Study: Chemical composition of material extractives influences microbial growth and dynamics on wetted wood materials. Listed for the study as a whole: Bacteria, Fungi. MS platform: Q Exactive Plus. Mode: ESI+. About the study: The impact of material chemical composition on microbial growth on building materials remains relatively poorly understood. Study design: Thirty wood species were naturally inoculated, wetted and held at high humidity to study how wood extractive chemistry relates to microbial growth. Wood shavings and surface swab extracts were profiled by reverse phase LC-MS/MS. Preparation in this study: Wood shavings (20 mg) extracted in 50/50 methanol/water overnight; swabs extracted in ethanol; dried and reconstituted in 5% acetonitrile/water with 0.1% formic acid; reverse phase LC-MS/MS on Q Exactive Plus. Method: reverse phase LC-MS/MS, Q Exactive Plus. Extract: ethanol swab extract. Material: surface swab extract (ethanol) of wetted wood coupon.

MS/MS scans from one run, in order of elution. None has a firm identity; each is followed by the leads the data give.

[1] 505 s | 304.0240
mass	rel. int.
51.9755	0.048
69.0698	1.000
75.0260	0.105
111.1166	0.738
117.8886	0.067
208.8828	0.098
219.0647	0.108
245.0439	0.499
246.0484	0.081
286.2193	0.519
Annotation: Small ions: 69.0698 C5H9+.

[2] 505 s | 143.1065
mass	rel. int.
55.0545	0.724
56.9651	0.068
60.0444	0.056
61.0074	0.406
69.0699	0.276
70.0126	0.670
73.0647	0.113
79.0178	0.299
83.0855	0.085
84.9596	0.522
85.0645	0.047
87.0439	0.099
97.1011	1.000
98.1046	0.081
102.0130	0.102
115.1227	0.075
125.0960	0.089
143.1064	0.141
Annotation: Small ions: 97.1011 C7H13+, 87.0439 C4H7O2+, 83.0855 C6H11+, 69.0699 C5H9+, 55.0545 C4H7+.

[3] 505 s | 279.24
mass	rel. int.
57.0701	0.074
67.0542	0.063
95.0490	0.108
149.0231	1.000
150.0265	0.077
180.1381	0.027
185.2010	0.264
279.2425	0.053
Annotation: Small ions: 67.0542 C5H7+, 57.0701 C4H9+.

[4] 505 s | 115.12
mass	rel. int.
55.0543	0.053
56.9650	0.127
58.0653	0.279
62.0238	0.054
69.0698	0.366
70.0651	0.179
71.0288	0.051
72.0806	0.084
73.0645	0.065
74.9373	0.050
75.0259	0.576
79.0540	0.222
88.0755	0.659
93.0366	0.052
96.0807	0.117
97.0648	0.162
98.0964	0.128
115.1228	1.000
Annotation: Unknown.

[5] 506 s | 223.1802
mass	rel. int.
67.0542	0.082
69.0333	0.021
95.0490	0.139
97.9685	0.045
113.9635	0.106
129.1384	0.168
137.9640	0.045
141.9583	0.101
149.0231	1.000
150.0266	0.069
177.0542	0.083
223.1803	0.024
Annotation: Small ions: 129.1384 C7H17N2+, 67.0542 C5H7+.

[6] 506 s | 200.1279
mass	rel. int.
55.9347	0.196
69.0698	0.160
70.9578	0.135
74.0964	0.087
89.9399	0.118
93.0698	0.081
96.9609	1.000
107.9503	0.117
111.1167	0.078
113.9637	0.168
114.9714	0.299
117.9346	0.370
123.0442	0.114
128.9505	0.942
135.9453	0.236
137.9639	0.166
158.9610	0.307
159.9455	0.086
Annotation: Small ions: 111.1167 C8H15+, 93.0698 C7H9+, 74.0964 C4H12N+, 69.0698 C5H9+.

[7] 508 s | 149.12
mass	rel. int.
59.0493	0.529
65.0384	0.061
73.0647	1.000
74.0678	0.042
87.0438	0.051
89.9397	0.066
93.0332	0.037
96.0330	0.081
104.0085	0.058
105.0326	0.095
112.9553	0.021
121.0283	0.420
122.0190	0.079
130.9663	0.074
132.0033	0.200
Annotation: No confident match or formula.

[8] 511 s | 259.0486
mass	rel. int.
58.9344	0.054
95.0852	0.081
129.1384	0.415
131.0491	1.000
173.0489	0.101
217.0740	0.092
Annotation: Small ions: 95.0852 C7H11+.

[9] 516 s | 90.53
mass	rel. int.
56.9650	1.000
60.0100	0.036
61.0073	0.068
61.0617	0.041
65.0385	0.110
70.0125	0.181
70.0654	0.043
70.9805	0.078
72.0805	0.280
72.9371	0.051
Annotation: No confident match or formula.

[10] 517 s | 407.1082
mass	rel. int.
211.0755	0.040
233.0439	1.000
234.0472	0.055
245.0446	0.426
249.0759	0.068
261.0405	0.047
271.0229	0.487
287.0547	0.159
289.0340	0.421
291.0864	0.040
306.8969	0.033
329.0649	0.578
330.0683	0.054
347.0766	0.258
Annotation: Unassigned.

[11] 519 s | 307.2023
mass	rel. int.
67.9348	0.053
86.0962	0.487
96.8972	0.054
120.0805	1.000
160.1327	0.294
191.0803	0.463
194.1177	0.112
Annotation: Small ions: 120.0805 C8H10N+, 86.0962 C5H12N+.

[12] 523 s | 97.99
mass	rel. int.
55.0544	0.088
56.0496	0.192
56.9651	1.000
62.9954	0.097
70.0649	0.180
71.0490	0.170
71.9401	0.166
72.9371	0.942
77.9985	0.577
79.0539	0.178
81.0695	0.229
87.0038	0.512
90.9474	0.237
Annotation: No confident match or formula.

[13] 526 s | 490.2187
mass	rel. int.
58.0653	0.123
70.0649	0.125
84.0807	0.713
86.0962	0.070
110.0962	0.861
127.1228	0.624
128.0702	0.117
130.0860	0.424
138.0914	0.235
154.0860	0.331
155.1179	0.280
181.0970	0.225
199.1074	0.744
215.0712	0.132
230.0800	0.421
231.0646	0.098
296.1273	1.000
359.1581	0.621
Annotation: Small ions: 127.1228 C7H15N2+, 110.0962 C7H12N+, 86.0962 C5H12N+, 84.0807 C5H10N+, 70.0649 C4H8N+, 58.0653 C3H8N+.

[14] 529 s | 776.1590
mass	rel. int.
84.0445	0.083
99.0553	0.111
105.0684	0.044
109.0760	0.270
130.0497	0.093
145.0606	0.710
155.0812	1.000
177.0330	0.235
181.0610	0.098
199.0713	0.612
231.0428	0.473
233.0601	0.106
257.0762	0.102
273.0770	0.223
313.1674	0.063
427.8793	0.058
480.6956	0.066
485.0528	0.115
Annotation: Small ions: 130.0497 C5H8NO3+, 109.0760 C6H9N2+, 99.0553 C4H7N2O+, 84.0445 C4H6NO+.

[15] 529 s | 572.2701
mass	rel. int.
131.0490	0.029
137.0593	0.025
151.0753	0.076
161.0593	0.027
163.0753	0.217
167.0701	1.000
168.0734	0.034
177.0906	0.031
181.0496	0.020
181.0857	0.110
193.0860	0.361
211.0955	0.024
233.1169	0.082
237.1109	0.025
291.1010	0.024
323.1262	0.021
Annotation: Unassigned.

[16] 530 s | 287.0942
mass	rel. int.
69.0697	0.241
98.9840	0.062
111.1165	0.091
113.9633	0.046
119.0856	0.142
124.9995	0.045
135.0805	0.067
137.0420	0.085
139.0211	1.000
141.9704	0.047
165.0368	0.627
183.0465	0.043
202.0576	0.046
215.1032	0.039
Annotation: Small ions: 119.0856 C9H11+, 111.1165 C8H15+, 69.0697 C5H9+.

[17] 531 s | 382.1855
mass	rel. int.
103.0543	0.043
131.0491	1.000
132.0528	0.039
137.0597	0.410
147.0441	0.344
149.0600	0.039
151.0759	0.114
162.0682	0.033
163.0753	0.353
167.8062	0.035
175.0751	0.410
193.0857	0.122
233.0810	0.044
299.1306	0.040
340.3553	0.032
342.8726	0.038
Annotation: Unassigned.

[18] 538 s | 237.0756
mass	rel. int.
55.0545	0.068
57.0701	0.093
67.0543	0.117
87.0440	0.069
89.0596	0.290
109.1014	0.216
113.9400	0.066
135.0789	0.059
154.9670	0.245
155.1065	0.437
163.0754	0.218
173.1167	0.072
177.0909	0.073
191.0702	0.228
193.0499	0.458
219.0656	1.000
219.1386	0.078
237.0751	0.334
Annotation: Small ions: 89.0596 C4H9O2+, 87.0440 C4H7O2+, 67.0543 C5H7+, 57.0701 C4H9+, 55.0545 C4H7+.

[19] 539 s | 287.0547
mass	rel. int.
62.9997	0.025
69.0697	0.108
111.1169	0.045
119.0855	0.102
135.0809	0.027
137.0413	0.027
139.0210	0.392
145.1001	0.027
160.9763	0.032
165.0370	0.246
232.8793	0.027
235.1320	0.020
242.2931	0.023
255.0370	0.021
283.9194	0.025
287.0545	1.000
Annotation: Small ions: 135.0809 C9H11O+, 119.0855 C9H11+, 69.0697 C5H9+.

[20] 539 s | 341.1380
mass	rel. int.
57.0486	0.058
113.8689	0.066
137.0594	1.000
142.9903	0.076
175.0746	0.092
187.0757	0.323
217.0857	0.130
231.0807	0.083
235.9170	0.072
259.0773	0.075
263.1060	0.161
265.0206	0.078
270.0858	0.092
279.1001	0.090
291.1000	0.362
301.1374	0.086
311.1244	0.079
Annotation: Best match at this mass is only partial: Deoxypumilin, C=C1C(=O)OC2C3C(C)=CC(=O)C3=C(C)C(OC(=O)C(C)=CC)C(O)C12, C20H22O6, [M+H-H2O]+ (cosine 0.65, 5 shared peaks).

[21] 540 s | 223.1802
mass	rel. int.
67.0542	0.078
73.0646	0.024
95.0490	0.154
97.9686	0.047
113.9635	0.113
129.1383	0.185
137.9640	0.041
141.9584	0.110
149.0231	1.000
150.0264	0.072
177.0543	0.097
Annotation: Small ions: 129.1383 C7H17N2+, 67.0542 C5H7+.

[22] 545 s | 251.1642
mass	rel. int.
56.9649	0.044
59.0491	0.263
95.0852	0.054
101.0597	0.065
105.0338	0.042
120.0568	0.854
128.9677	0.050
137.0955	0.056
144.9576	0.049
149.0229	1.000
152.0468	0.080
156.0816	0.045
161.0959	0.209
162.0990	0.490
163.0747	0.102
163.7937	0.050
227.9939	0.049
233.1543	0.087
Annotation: Small ions: 95.0852 C7H11+, 59.0491 C3H7O+.

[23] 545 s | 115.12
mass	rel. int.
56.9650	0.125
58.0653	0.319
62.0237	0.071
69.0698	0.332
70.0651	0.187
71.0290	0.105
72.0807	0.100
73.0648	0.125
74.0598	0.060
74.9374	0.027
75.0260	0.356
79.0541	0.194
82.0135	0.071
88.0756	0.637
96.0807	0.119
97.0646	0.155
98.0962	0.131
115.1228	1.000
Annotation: Possibly a dimer of the ion at 58.0653.

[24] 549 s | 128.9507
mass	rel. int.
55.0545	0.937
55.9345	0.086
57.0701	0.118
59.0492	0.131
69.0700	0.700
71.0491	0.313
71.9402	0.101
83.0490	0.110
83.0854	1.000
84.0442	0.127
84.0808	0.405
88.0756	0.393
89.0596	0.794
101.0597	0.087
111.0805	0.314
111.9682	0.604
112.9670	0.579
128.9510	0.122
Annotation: No confident match or formula.

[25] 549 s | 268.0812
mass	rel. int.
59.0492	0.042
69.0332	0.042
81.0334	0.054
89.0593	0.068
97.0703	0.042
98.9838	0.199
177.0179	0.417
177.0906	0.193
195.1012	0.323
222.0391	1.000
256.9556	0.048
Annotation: Small ions: 89.0593 C4H9O2+.
